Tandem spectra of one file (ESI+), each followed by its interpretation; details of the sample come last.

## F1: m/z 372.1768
84.0438 <35%> C4H6NO+
84.0781 <19%>
86.0957 <24%> C5H12N+
101.0716 <10%> C4H9N2O+
102.0534 <20%> C4H8NO2+
110.0715 <9%> C5H8N3+
129.0627 <15%>
129.0990 <14%>
130.0487 <32%> C5H8NO3+
136.0736 <16%> C8H10NO+
141.0614 <7%>
143.1193 <11%>
148.0594 <42%> C5H10NO4+
152.1087 <10%>
155.0811 <17%> C7H11N2O2+
181.0978 <6%> C9H13N2O2+ (loss of C7H13NO5)
183.1547 <7%>
197.1293 <100%>
198.1318 <15%>
206.0982 <6%>
215.1385 <43%> C10H19N2O3+ (loss of C6H7NO4)
216.1384 <8%> C14H18NO+ (loss of C2H8N2O6)
225.1252 <9%>
243.1295 <16%>
261.1417 <6%> C11H21N2O5+ (loss of C5H5NO2)
277.1179 <6%> C14H17N2O4+ (loss of C2H9NO3)
345.1658 <6%> C15H25N2O7+ (loss of HCN)
358.0895 <7%>
Interpretation: Ion formula C16H26N3O7+; adduct and structure open. Elutes at 143 s.
Possible structures (probability): Glu-Leu-Glu, CC(C)CC(NC(=O)C(N)CCC(=O)O)C(=O)NC(CCC(=O)O)C(=O)O as [M+H-H2O]+, p=0.12 | CC(C)CC(NC(=O)C1CCC(=O)N1)C(=O)NC(CCC(=O)O)C(=O)O as [M+H]+ (in silico), p=0.04 | CCC(C)C(NC(=O)C1CCC(=O)N1)C(=O)NC(CCC(=O)O)C(=O)O as [M+H]+ (in silico), p=0.03 | not listed, p=0.81

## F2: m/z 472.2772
127.0850 <21%> C6H11N2O+
130.0484 <21%> C5H8NO3+
147.0749 <54%> C5H11N2O3+
155.0809 <61%> C7H11N2O2+
156.0814 <8%>
169.1328 <99%> C9H17N2O+
171.1121 <7%> C8H15N2O2+
183.1484 <100%> C10H19N2O+
184.1514 <17%>
187.1087 <12%>
197.1286 <36%> C10H17N2O2+
205.1177 <6%> C8H17N2O4+
211.1430 <65%> C11H19N2O2+
212.1483 <13%>
226.1538 <28%> C11H20N3O2+
243.1326 <5%> C11H19N2O4+
244.1288 <7%> C10H18N3O4+
254.1493 <16%> C12H20N3O3+
260.1598 <27%> C11H22N3O4+
261.1628 <8%>
268.1661 <16%>
302.1710 <27%>
328.1268 <10%>
339.2371 <18%>
357.2151 <43%>
358.2144 <15%>
359.1898 <11%> C15H27N4O6+ (loss of C6H11NO)
470.2971 <21%>
Interpretation: Likely formula C21H37N5O7 ([M+H]+, ion C21H38N5O7+). Likely class: Polypeptides. Elutes at 162 s.

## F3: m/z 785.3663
195.1106 <4%>
199.0712 <3%>
227.1025 <10%>
244.1266 <4%>
296.1238 <8%>
296.1581 <5%>
314.1718 <4%>
324.1557 <25%>
325.1560 <4%>
332.1458 <6%>
340.1839 <4%>
358.1734 <4%>
409.2458 <8%>
437.2388 <11%>
438.2456 <4%>
472.2397 <10%>
494.2256 <3%>
522.2191 <7%>
540.2269 <5%>
552.2673 <12%>
553.2707 <3%>
569.2932 <100%>
570.2965 <27%>
571.2974 <5%>
635.3067 <5%>
653.3138 <12%> C29H45N6O11+ (loss of C4H8N2O3)
654.3129 <3%>
785.3685 <14%> C33H53N8O14+ precursor
Interpretation: Tentative composition C33H53N8O14+. Elutes at 168 s.

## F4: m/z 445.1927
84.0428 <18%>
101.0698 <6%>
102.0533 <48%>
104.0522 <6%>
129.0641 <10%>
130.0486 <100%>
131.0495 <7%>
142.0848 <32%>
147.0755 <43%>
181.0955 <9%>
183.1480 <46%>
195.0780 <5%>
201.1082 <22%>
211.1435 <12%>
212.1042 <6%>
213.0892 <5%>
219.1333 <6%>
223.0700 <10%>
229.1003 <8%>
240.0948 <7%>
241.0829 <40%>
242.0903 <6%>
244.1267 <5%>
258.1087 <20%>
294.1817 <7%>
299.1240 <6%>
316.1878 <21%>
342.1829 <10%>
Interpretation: Fragments with one fitting formula: 102.0533 C4H8NO2+, 101.0698 C4H9N2O+. Elutes at 143 s.

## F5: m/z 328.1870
84.0431 <13%> C4H6NO+
84.0774 <2%>
86.0928 <3%>
102.0536 <7%> C4H8NO2+
110.0712 <5%> C5H8N3+
116.0668 <4%>
118.0846 <13%> C5H12NO2+
120.0812 <3%>
129.1006 <7%> C6H13N2O+ (loss of C9H13NO4)
130.0476 <3%>
130.0833 <2%>
138.0898 <23%> C8H12NO+ (loss of C7H14N2O4)
139.0896 <2%>
148.0592 <4%>
155.1157 <10%> C8H15N2O+ (loss of C7H11NO4)
157.0942 <3%>
181.0622 <6%>
183.1122 <100%> C9H15N2O2+ (loss of C6H11NO3)
184.1139 <11%>
185.1633 <10%> C10H21N2O+ (loss of C5H5NO4)
187.1042 <3%>
198.1134 <2%>
217.0872 <3%>
227.0656 <2%>
229.1534 <11%> C11H21N2O3+ (loss of C4H5NO2)
231.1721 <4%>
244.1624 <4%> C11H22N3O3+ (loss of C4H4O2)
251.1519 <2%>
Interpretation: Tentative composition C15H26N3O5+. Elutes at 168 s.

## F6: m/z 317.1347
84.0424 <19%>
84.0807 <13%> C5H10N+
86.0944 <20%>
102.0528 <35%>
102.0901 <45%> C5H12NO+
104.0495 <19%> C7H6N+
111.0564 <16%>
123.1143 <18%>
129.1034 <25%>
130.0492 <70%> C5H8NO3+ (loss of C8H13NO4)
131.0526 <17%>
142.0851 <100%> C7H12NO2+ (loss of C6H9NO5)
143.1184 <24%> C7H15N2O+ (loss of C6H6O6)
148.0598 <45%> C5H10NO4+ (loss of C8H11NO3)
156.0809 <15%> C11H10N+ (loss of C2H11NO7)
156.1151 <13%>
158.0903 <29%>
159.0570 <24%>
159.1086 <13%>
169.1332 <12%> C9H17N2O+ (loss of C4H4O6)
171.0749 <31%> C7H11N2O3+ (loss of C6H10O4)
175.1188 <31%>
183.1487 <20%> C10H19N2O+ (loss of C3H2O6)
189.1251 <31%>
205.1186 <12%> C8H17N2O4+ (loss of C5H4O3)
211.1496 <14%>
271.1806 <16%>
288.2080 <13%>
Interpretation: Likely formula C13H20N2O7 ([M+H]+, ion C13H21N2O7+). This scan alone may not settle the call. Elutes at 149 s.

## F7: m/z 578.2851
110.0690 <13%>
155.0911 <11%> C6H11N4O+
183.1474 <9%> C10H19N2O+
185.0912 <23%> C8H13N2O3+
203.1030 <14%> C8H15N2O4+
217.1181 <70%> C9H17N2O4+
218.1208 <8%>
229.1548 <70%> C11H21N2O3+
230.1554 <8%>
235.1185 <32%>
249.0961 <14%>
259.0744 <12%>
259.1351 <10%> C13H23O3S+
266.1258 <34%>
267.1303 <10%>
268.1284 <14%> C12H18N3O4+
312.1911 <17%>
314.1710 <100%>
315.1704 <20%>
332.1274 <15%> C13H22N3O5S+
350.1391 <16%> C13H24N3O6S+
363.1778 <38%> C20H27O6+
376.1897 <21%>
405.7216 <8%>
419.7197 <14%>
500.2350 <10%> C18H38N5O9S+ (loss of C6H6)
514.2842 <13%>
573.3152 <12%>
Interpretation: Likely formula C24H43N5O9S ([M+H]+, ion C24H44N5O9S+). This scan alone may not settle the call. Elutes at 142 s.

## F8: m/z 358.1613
84.0433 <8%> C4H6NO+
86.0937 <37%>
110.0706 <20%> C5H8N3+
120.0795 <27%> C8H10N+
129.1019 <13%> C6H13N2O+
130.0828 <12%>
132.0999 <18%> C6H14NO2+
136.0752 <20%> C8H10NO+
139.0490 <24%> C6H7N2O2+
155.1171 <8%> C8H15N2O+
166.0869 <17%> C9H12NO2+ (loss of C6H12N2O5)
175.1174 <15%>
181.0595 <100%> C8H9N2O3+ (loss of C7H15NO4)
183.1136 <19%>
189.1238 <9%> C8H17N2O3+ (loss of C7H7NO4)
197.1299 <13%>
199.0837 <9%>
201.1220 <47%> C9H17N2O3+ (loss of C6H7NO4)
209.0555 <15%> C9H9N2O4+ (loss of C6H15NO3)
212.0939 <11%>
215.1440 <12%>
226.1146 <8%>
227.0649 <11%> C9H11N2O5+ (loss of C6H13NO2)
229.1171 <19%> C10H17N2O4+ (loss of C5H7NO3)
242.1492 <9%> C11H20N3O3+ (loss of C4H4O4)
243.1317 <10%> C11H19N2O4+ (loss of C4H5NO3)
244.1634 <20%> C11H22N3O3+ (loss of C4H2O4)
247.1286 <11%> C10H19N2O5+ (loss of C5H5NO2)
Interpretation: Tentative composition C15H24N3O7+. Elutes at 160 s.

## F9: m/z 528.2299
84.0422 <2%>
102.0532 <3%>
129.0993 <4%>
147.0747 <3%>
157.0999 <3%>
169.1339 <3%>
183.0723 <4%>
183.1501 <3%>
187.1074 <3%>
199.0688 <4%>
199.1077 <3%>
201.1225 <13%> C9H17N2O3+
203.1023 <100%> C8H15N2O4+
204.1066 <8%>
209.0917 <2%>
213.1266 <2%>
215.1382 <17%> C10H19N2O3+
217.0794 <4%>
217.1227 <3%>
227.0678 <3%>
227.1050 <3%>
229.1175 <6%> C10H17N2O4+
245.1094 <6%> C5H17N4O7+
262.1057 <4%>
286.1361 <4%>
298.1410 <3%>
342.1617 <3%>
381.1418 <2%>
Interpretation: Tentative composition C22H34N5O10+. Elutes at 148 s.

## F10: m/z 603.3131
130.0479 <2%>
136.0742 <6%> C8H10NO+
147.0755 <11%> C5H11N2O3+
169.1325 <11%> C9H17N2O+
170.1367 <1%>
197.1284 <18%> C10H17N2O2+
198.1294 <2%>
217.1173 <2%>
226.1182 <2%>
227.1029 <5%>
229.1540 <2%>
233.1289 <6%> C13H17N2O2+
244.1292 <100%>
245.1316 <12%>
246.1317 <1%>
261.1232 <5%> C14H17N2O3+
262.1264 <2%>
314.1763 <1%>
332.1480 <1%>
342.1808 <2%>
360.1914 <6%>
407.1937 <10%>
408.1957 <2%>
457.2443 <2%>
504.2436 <5%> C24H34N5O7+ (loss of C5H9NO)
505.2484 <1%>
603.3130 <26%> C29H43N6O8+ precursor
Interpretation: [M+H]+ of C29H42N6O8; probably CC(C)C(N)C(=O)N1CCCC1C(=O)NC(Cc1ccc(O)cc1)C(=O)N1CCCC1C(=O)NC(CCC(N)=O)C(=O)O or a near isomer. Likely class: Polypeptides. Elutes at 165 s.
Possible structures for C29H42N6O8 [M+H]+ (probability): CC(C)C(N)C(=O)N1CCCC1C(=O)NC(Cc1ccc(O)cc1)C(=O)N1CCCC1C(=O)NC(CCC(N)=O)C(=O)O, p=0.80 | not listed, p=0.20

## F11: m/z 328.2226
84.0435 <4%>
110.0713 <10%> C5H8N3+
115.0832 <5%>
116.0699 <5%> C5H10NO2+
129.0997 <12%>
132.0990 <5%>
147.1089 <5%>
152.1137 <4%>
153.0944 <4%>
156.0724 <4%>
166.0604 <4%>
169.1330 <18%> C9H17N2O+ (loss of C7H13NO3)
175.0852 <8%> C10H11N2O+ (loss of C6H19NO3)
176.0905 <5%> C7H14NO4+ (loss of C9H16N2)
183.1482 <5%> C10H19N2O+ (loss of C6H11NO3)
197.1241 <8%>
199.0684 <4%>
209.0548 <4%>
215.1390 <7%> C10H19N2O3+ (loss of C6H11NO)
223.1619 <4%>
226.1195 <6%>
229.1541 <100%> C11H21N2O3+ (loss of C5H9NO)
230.1583 <25%>
231.1722 <8%>
241.1204 <3%>
244.1641 <5%> C11H22N3O3+ (loss of C5H8O)
249.1025 <6%>
306.1179 <4%>
Interpretation: Likely formula C16H29N3O4 ([M+H]+, ion C16H30N3O4+). Elutes at 163 s.
Possible structures for C16H29N3O4 [M+H]+ (probability): Diprotin B, CC(C)CC(NC(=O)C1CCCN1C(=O)C(N)C(C)C)C(=O)O, p=0.30 | CCC(C)C(NC(=O)C1CCCN1C(=O)C(N)C(C)C)C(=O)O, p=0.26 | not listed, p=0.44

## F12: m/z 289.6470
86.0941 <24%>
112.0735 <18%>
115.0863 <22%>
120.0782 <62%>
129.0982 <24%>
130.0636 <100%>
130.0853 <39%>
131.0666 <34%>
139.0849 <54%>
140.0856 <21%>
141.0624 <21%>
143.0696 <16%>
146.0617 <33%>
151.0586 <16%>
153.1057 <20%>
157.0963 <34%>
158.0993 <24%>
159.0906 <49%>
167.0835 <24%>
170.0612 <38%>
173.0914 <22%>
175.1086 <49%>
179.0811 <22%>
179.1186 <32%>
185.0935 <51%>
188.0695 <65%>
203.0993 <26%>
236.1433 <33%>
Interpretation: Unknown. Elutes at 141 s.

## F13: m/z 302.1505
86.0934 <20%>
98.0600 <7%> C5H8NO+
104.0491 <8%> C7H6N+ (loss of C9H14N2O3)
110.0679 <11%>
118.0641 <8%> C8H8N+ (loss of C8H12N2O3)
120.0740 <8%>
130.0644 <42%> C9H8N+ (loss of C7H12N2O3)
131.0691 <6%>
141.1005 <8%> C7H13N2O+ (loss of C9H7NO2)
142.0642 <7%> C10H8N+ (loss of C6H12N2O3)
144.0672 <18%>
145.0815 <10%>
146.0586 <27%> C9H8NO+ (loss of C7H12N2O2)
147.0627 <8%>
157.1315 <8%>
158.1315 <6%>
159.0856 <10%>
169.0743 <10%> C11H9N2+ (loss of C5H11NO3)
171.0709 <14%>
172.0758 <7%>
176.1165 <6%> C10H14N3+ (loss of C6H6O3)
183.1452 <7%>
188.0690 <100%> C11H10NO2+ (loss of C5H10N2O)
205.0957 <14%> C11H13N2O2+ (loss of C5H7NO)
243.1234 <11%>
260.1947 <8%>
271.1026 <8%>
302.1541 <7%>
Interpretation: Likely formula C16H19N3O3 ([M+H]+, ion C16H20N3O3+). This scan alone may not settle the call. Elutes at 140 s.
Possible structures for C16H19N3O3 [M+H]+ (probability): prolyltryptophan, O=C(O)C(Cc1c[nH]c2ccccc12)NC(=O)C1CCCN1, p=0.11 | not listed, p=0.89

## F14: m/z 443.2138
84.0427 <23%>
86.0944 <80%>
102.0527 <27%>
110.0702 <28%> C5H8N3+
120.0791 <22%> C8H10N+
129.1006 <40%> C6H13N2O+
155.0841 <35%> C12H11+
167.0809 <72%> C8H11N2O2+
169.1333 <35%> C9H17N2O+
173.1281 <21%> C8H17N2O2+
183.1481 <41%> C10H19N2O+
195.0759 <68%> C9H11N2O3+
197.1288 <39%> C10H17N2O2+
203.1376 <66%> C9H19N2O3+
204.1423 <18%>
207.1204 <22%>
208.1054 <29%> C10H14N3O2+
212.1044 <76%>
213.0878 <100%>
215.1398 <23%>
217.0811 <21%> C8H13N2O5+
217.1186 <67%> C9H17N2O4+
235.1196 <65%>
241.0821 <65%> C10H13N2O5+
266.1244 <26%>
272.1642 <32%> C17H22NO2+ (loss of C2H9N3O6)
314.1678 <34%> C14H24N3O5+ (loss of C5H7NO3)
363.1761 <41%> C15H27N2O8+ (loss of C4H4N2)
Interpretation: Likely formula C19H32N4O9 ([M+H-H2O]+, ion C19H31N4O8+). This scan alone may not settle the call. Elutes at 165 s.

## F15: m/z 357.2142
84.0428 <17%>
84.0790 <25%> C5H10N+
102.0524 <11%>
115.0859 <44%> C5H11N2O+
129.1011 <100%> C6H13N2O+
130.0488 <22%> C5H8NO3+
130.1051 <7%>
138.1258 <9%> C9H16N+
148.0582 <20%>
181.0980 <10%>
181.1324 <22%> C10H17N2O+ (loss of C6H12N2O4)
183.1488 <24%> C10H19N2O+ (loss of C6H10N2O4)
195.1130 <11%> C10H15N2O2+ (loss of C6H14N2O3)
196.1453 <8%>
197.1279 <13%> C10H17N2O2+ (loss of C6H12N2O3)
198.1231 <41%> C9H16N3O2+ (loss of C7H13NO3)
200.1779 <8%>
209.0939 <8%>
210.1593 <26%> C11H20N3O+ (loss of C5H9NO4)
214.1559 <9%>
226.1183 <97%> C10H16N3O3+ (loss of C6H13NO2)
227.1189 <11%>
228.1711 <22%>
294.1813 <13%> C15H24N3O3+ (loss of CH5NO2)
308.1975 <8%>
311.2067 <10%> C15H27N4O3+ (loss of CH2O2)
339.2009 <12%> C16H27N4O4+ (loss of H2O)
342.2455 <8%>
Interpretation: Likely formula C16H28N4O5 ([M+H]+, ion C16H29N4O5+). Elutes at 168 s.
Possible structures for C16H28N4O5 [M+H]+ (probability): Pro-Gln-Ile, CCC(C)C(NC(=O)C(CCC(N)=O)NC(=O)C1CCCN1)C(=O)O, p=0.16 | not listed, p=0.84

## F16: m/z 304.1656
84.0425 <9%>
84.0791 <15%> C5H10N+
115.0547 <7%> C9H7+ (loss of C7H15N3O3)
118.0615 <6%> C3H8N3O2+ (loss of C13H14O)
120.0787 <6%>
129.1035 <11%>
130.0487 <22%> C5H8NO3+ (loss of C11H14N2)
132.0794 <70%> C9H10N+ (loss of C7H12N2O3)
133.0811 <6%>
136.0737 <25%> C8H10NO+ (loss of C8H12N2O2)
142.0685 <10%>
144.0798 <40%> C10H10N+ (loss of C6H12N2O3)
146.0589 <40%> C9H8NO+ (loss of C7H14N2O2)
147.0720 <6%>
159.0901 <96%> C10H11N2+ (loss of C6H11NO3)
160.0925 <11%>
169.1356 <7%>
170.0581 <29%> C11H8NO+ (loss of C5H14N2O2)
188.0695 <100%> C11H10NO2+ (loss of C5H12N2O)
189.0689 <15%> C15H9+ (loss of CH13N3O3)
197.1298 <12%> C15H17+ (loss of CH5N3O3)
205.0997 <7%>
209.0895 <6%> C10H13N2O3+ (loss of C6H9N)
226.1157 <7%> C10H16N3O3+ (loss of C6H6)
227.1035 <13%>
233.1293 <17%> C13H17N2O2+ (loss of C3H5NO)
244.1257 <7%>
287.1729 <6%>
Interpretation: [M+H]+ of C16H21N3O3; a weak lead is Val-trp, CC(C)C(N)C(=O)NC(Cc1c[nH]c2ccccc12)C(=O)O or something close to it. Elutes at 164 s.
Possible structures for C16H21N3O3 [M+H]+ (probability): Val-trp, CC(C)C(N)C(=O)NC(Cc1c[nH]c2ccccc12)C(=O)O, p=0.57 | 2-(2-aminopentanoylamino)-3-(1H-indol-3-yl)propanoic acid, CCCC(N)C(=O)NC(Cc1c[nH]c2ccccc12)C(=O)O, p=0.07 | tryptophylvaline, CC(C)C(NC(=O)C(N)Cc1c[nH]c2ccccc12)C(=O)O, p=0.04 | not listed, p=0.32

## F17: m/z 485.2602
84.0435 <4%> C4H6NO+
86.0943 <9%>
110.0692 <1%>
120.0798 <1%>
129.0664 <3%>
132.1006 <50%> C6H14NO2+
133.1038 <4%>
141.0649 <4%> C6H9N2O2+
147.0749 <2%>
155.0830 <1%>
169.1328 <1%>
173.1261 <1%>
183.1099 <2%>
183.1496 <2%>
187.1074 <4%>
197.1280 <100%> C10H17N2O2+
198.1298 <13%>
201.1213 <1%>
211.1424 <1%>
217.1295 <2%>
225.1219 <9%> C11H17N2O3+
226.1191 <2%>
226.1531 <2%>
229.1546 <1%>
243.1335 <76%> C11H19N2O4+
244.1339 <13%> C15H18NO2+
245.1287 <2%>
341.1807 <4%>
Interpretation: Tentative composition C22H37N4O8+. Elutes at 161 s.

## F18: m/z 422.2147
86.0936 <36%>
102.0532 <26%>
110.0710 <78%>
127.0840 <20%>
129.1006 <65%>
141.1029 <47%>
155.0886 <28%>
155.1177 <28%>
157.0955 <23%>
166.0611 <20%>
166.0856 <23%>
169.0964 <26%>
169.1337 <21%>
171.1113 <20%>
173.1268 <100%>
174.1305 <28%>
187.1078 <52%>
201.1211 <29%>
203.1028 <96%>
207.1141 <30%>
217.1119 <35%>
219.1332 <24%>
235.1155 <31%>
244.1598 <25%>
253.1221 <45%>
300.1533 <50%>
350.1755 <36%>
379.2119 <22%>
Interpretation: Precursor loses C8H13NO5 to 219.1332. Fragments with one fitting formula: 169.1337 C9H17N2O+, 141.1029 C7H13N2O+, 102.0532 C4H8NO2+. Elutes at 170 s.

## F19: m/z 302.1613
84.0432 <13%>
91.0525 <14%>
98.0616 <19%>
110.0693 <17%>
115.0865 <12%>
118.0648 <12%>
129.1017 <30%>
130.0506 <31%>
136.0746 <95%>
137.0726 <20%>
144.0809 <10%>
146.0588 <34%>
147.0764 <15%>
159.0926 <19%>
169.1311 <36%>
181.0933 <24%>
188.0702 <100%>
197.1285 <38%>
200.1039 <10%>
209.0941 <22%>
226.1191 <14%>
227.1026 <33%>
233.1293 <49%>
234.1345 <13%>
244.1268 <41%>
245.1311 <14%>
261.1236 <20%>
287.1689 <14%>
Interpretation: Fragments with one fitting formula: 144.0809 C10H10N+, 118.0648 C8H8N+, 115.0865 C5H11N2O+. Elutes at 165 s.

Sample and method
Organism or sample type: Staphylococcus aureus
Instrument: impact
Run details: strain: D712; time: 1.50 h; medium: CA-MHB; method: positive polarity, MS2
Data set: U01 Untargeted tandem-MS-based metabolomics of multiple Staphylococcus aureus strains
